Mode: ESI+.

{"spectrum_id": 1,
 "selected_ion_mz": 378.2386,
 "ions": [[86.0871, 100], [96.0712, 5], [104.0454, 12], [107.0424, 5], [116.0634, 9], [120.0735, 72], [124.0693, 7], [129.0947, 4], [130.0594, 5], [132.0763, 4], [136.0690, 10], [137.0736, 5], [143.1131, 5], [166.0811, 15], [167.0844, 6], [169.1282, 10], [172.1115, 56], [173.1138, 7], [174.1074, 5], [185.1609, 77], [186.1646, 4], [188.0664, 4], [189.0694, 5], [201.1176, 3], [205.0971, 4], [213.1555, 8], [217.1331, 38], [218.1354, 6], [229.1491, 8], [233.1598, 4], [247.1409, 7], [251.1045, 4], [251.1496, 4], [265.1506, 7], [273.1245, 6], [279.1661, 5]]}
Ion formula probably C20H32N3O4+. This scan alone may not settle the call. Much of the strong signal is not assigned to this ion. tR 242 s.

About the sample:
Species: Kyphosus vaigiensis
Instrument: maXis
Preparation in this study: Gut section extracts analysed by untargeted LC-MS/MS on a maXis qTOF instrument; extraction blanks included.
This injection: treatment: Gracilaria diet; material: hindgut; setting: farmed
Title: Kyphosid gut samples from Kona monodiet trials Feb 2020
